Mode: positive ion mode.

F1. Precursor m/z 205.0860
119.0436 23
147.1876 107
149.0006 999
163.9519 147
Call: Ion formula probably C12H13O3+. Some main peaks are unassigned, so the spectrum may be mixed. Retention 131 s.

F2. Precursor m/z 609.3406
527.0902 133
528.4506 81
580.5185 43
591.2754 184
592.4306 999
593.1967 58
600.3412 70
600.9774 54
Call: Composition C34H50NaO8+; not identified further. This ion alone may not settle the call. Retention 156 s.

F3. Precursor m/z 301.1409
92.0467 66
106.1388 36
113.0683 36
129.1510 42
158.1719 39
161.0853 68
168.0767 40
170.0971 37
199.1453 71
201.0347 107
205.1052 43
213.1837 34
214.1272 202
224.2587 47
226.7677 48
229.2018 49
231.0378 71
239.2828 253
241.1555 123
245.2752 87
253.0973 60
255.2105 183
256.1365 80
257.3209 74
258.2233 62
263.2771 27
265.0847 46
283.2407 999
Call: Composition C16H22NaO4+; not identified further. This ion alone may not settle the call. Some main peaks are unassigned, so the spectrum may be mixed. Retention 192 s.

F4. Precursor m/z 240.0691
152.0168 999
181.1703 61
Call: Tentative formulas, best first: C11H14NO3S+ (62% of fragment height). If right, neutral C11H13NO3S, [M+H]+. Retention 200 s.

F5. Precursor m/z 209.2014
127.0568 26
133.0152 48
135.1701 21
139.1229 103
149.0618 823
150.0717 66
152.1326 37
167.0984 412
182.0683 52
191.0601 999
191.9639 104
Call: Reads as siloxane background ion. A better scan would help confirm this. Retention 213 s.

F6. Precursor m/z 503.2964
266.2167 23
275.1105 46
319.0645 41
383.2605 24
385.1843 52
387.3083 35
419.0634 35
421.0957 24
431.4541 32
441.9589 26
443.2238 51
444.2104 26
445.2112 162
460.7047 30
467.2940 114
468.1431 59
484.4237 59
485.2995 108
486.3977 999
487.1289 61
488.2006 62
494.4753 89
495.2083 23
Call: Ion formula probably C24H43N2O9+. This ion alone may not settle the call. Some main peaks are unassigned, so the spectrum may be mixed. Retention 224 s.

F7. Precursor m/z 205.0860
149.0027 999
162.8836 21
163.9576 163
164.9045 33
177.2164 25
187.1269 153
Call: Ion formula probably C12H13O3+. A better scan would help confirm this. Some main peaks are unassigned, so the spectrum may be mixed. Retention 227 s.

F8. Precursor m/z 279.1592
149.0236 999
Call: C16H23O4+; most likely C16H22O4 as [M+H]+. No structure assigned. Likely class: Benzene and substituted derivatives. Retention 252 s.
Ranked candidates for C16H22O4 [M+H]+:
- Dibutyl phthalate, CCCCOC(=O)c1ccccc1C(=O)OCCCC: 0.27
- Diisobutyl phthalate, CC(C)COC(=O)c1ccccc1C(=O)OCC(C)C: 0.08
- Octyl hydrogen phthalate, CCCCCCCCOC(=O)c1ccccc1C(=O)O: 0.06
- something else: 0.59
Peaks:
- 149.0236: C8H5O3+

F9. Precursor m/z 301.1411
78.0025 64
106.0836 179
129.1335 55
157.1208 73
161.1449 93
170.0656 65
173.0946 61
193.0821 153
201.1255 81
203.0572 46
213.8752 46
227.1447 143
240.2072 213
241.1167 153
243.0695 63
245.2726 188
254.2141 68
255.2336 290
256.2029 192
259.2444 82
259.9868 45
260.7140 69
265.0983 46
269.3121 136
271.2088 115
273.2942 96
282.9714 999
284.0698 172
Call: Composition C16H22NaO4+; not identified further. This ion alone may not settle the call. Some main peaks are unassigned, so the spectrum may be mixed. Retention 270 s.

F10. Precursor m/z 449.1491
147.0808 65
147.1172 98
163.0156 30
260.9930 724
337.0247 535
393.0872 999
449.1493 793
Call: Precursor loses C4H8 to 393.0872. Tentative formulas, best first: C20H25N4O6S+ (90% of fragment height). If right, neutral C20H24N4O6S, [M+H]+. Under C20H25N4O6S+: fragment formulas: 393.0872 C16H17N4O6S+, 337.0247 C12H9N4O6S+, 260.9930 C6H5N4O6S+, 147.1172 C11H15+, 147.0808 C10H11O+. Retention 314 s.

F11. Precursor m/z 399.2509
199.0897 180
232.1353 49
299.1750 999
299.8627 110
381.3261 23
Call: Composition C18H40O7P+; not identified further. A better scan would help confirm this. Retention 369 s.

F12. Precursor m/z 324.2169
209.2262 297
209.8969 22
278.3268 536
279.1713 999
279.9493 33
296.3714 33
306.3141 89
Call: Ion formula probably C18H30NO4+. Some main peaks are unassigned, so the spectrum may be mixed. Retention 372 s.

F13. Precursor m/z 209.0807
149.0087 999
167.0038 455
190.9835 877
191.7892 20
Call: Likely calcium adduct ion: CaC5H17N2O4+. A better scan would help confirm this. Retention 372 s.

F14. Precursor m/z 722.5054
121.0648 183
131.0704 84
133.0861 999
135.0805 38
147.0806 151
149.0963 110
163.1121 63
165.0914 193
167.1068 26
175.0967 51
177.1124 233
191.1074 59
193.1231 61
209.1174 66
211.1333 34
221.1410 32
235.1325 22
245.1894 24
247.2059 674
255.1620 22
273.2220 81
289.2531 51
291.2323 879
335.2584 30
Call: Tentatively CCCCCCCCCc1ccc(OCCOCCOCCOCCOCCOCCOCCOCCOCCOCCOCCO)cc1 or a related isomer (C37H68O12, [M+NH4]+). Likely class: Phenol ethers. Retention 390 s.
Ranked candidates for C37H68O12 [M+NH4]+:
- CCCCCCCCCc1ccc(OCCOCCOCCOCCOCCOCCOCCOCCOCCOCCOCCO)cc1: 0.39
- CCCCCCC(C)(C)c1ccc(OCCOCCOCCOCCOCCOCCOCCOCCOCCOCCOCCO)cc1: 0.05
- CCC(C)CCC(CC)c1ccc(OCCOCCOCCOCCOCCOCCOCCOCCOCCOCCOCCO)cc1: 0.05
- CCCCCC(C)(CC)c1ccc(OCCOCCOCCOCCOCCOCCOCCOCCOCCOCCOCCO)cc1: 0.04
- something else: 0.47
Peaks:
- 291.2323: C19H31O2+
- 289.2531: C20H33O+
- 273.2220: C19H29O+
- 247.2059: C17H27O+
- 209.1174: C12H17O3+
- 193.1231: C12H17O2+
- 191.1074: C12H15O2+
- 177.1124: C8H17O4+
- 175.0967: C8H15O4+
- 165.0914: C10H13O2+
- 163.1121: C11H15O+
- 149.0963: C10H13O+
- 147.0806: C10H11O+
- 133.0861: C6H13O3+
- 131.0704: C6H11O3+
- 121.0648: C8H9O+

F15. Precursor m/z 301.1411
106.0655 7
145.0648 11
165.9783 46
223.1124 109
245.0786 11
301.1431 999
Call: C16H22NaO4+; most likely C16H22O4 as [M+Na]+. No structure assigned. Retention 394 s.
Ranked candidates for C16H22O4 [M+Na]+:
- Dibutyl phthalate, CCCCOC(=O)c1ccccc1C(=O)OCCCC: 0.18
- something else: 0.82
Peaks:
- 301.1431: precursor
- 245.0786: C12H14NaO4+ loss of C4H8
- 223.1124: C16H15O+ loss of H7NaO3
- 145.0648: C10H9O+

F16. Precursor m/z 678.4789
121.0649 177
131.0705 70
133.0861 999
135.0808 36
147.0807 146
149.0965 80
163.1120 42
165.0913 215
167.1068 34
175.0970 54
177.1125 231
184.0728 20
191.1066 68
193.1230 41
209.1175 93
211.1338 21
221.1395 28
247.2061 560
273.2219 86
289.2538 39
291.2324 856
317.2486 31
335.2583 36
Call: Tentatively CCCCCCCCCc1ccc(OCCOCCOCCOCCOCCOCCOCCOCCOCCOCCO)cc1 or a related isomer (C35H64O11, [M+NH4]+). Likely class: Phenol ethers. Retention 399 s.
Ranked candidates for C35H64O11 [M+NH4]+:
- CCCCCCCCCc1ccc(OCCOCCOCCOCCOCCOCCOCCOCCOCCOCCO)cc1: 0.34
- CC(C)CC(C)CC(C)c1ccc(OCCOCCOCCOCCOCCOCCOCCOCCOCCOCCO)cc1: 0.06
- CCC(C)CCC(CC)c1ccc(OCCOCCOCCOCCOCCOCCOCCOCCOCCOCCO)cc1: 0.06
- CCCCCCC(C)(C)c1ccc(OCCOCCOCCOCCOCCOCCOCCOCCOCCOCCO)cc1: 0.04
- CC(C)CCCCCCc1ccc(OCCOCCOCCOCCOCCOCCOCCOCCOCCOCCO)cc1: 0.03
- something else: 0.47
Peaks:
- 291.2324: C19H31O2+
- 273.2219: C19H29O+
- 247.2061: C17H27O+
- 209.1175: C12H17O3+
- 193.1230: C12H17O2+
- 191.1066: C12H15O2+
- 177.1125: C8H17O4+
- 175.0970: C8H15O4+
- 165.0913: C10H13O2+
- 163.1120: C11H15O+
- 149.0965: C10H13O+
- 147.0807: C10H11O+
- 133.0861: C6H13O3+
- 131.0705: C6H11O3+
- 121.0649: C8H9O+

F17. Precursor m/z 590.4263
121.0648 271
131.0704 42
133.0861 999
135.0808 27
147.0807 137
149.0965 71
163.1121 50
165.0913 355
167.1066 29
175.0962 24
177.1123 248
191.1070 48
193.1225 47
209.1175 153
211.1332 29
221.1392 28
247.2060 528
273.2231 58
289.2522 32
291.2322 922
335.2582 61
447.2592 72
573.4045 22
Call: Tentatively CCCCCCCCCc1ccc(OCCOCCOCCOCCOCCOCCOCCOCCO)cc1 or a related isomer (C31H56O9, [M+NH4]+). Retention 405 s.
Ranked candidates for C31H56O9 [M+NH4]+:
- CCCCCCCCCc1ccc(OCCOCCOCCOCCOCCOCCOCCOCCO)cc1: 0.32
- CCCCCCC(C)(C)c1ccc(OCCOCCOCCOCCOCCOCCOCCOCCO)cc1: 0.06
- CCC(C)CCC(CC)c1ccc(OCCOCCOCCOCCOCCOCCOCCOCCO)cc1: 0.04
- CCCCC(CCCC)c1ccc(OCCOCCOCCOCCOCCOCCOCCOCCO)cc1: 0.04
- CCCCCC(C)(CC)c1ccc(OCCOCCOCCOCCOCCOCCOCCOCCO)cc1: 0.03
- something else: 0.51
Peaks:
- 447.2592: C22H39O9+
- 291.2322: C19H31O2+
- 247.2060: C17H27O+
- 209.1175: C12H17O3+
- 193.1225: C12H17O2+
- 191.1070: C12H15O2+
- 165.0913: C10H13O2+
- 163.1121: C11H15O+
- 149.0965: C10H13O+
- 147.0807: C10H11O+
- 131.0704: C6H11O3+
- 121.0648: C8H9O+

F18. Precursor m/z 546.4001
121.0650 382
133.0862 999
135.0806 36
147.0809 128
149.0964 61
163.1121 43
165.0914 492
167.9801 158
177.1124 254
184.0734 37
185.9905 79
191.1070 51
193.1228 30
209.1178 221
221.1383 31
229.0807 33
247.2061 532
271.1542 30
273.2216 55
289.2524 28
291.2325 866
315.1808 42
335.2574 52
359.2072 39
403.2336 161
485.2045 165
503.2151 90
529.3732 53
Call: Tentatively CCCCCCCCCc1ccc(OCCOCCOCCOCCOCCOCCOCCO)cc1 or a related isomer (C29H52O8, [M+NH4]+). Retention 412 s.
Ranked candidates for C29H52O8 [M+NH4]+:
- CCCCCCCCCc1ccc(OCCOCCOCCOCCOCCOCCOCCO)cc1: 0.21
- CCCCCCC(C)(C)c1ccc(OCCOCCOCCOCCOCCOCCOCCO)cc1: 0.17
- something else: 0.62
Peaks:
- 529.3732: C29H53O8+ loss of NH3
- 403.2336: C20H35O8+
- 315.1808: C16H27O6+
- 291.2325: C19H31O2+
- 273.2216: C19H29O+
- 247.2061: C17H27O+
- 209.1178: C12H17O3+
- 191.1070: C12H15O2+
- 165.0914: C10H13O2+
- 163.1121: C11H15O+
- 149.0964: C10H13O+
- 147.0809: C10H11O+
- 121.0650: C8H9O+

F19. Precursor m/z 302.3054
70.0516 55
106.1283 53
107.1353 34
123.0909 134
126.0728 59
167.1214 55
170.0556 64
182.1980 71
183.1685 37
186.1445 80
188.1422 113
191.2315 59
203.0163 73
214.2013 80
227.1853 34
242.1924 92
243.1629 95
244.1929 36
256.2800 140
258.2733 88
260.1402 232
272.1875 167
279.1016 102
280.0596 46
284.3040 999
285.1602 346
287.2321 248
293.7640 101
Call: Ion formula probably C18H40NO2+. Some main peaks are unassigned, so the spectrum may be mixed. Retention 418 s.

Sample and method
Sample origin: Homo sapiens
MS platform: LTQ Orbitrap Velos
Sample metadata: method: positive ion mode lipidomics, LC-MS/MS; dose: 5 uM; material: cultured cells (lipid extract); time: 72 h; strain: Huh7 cell line
Project: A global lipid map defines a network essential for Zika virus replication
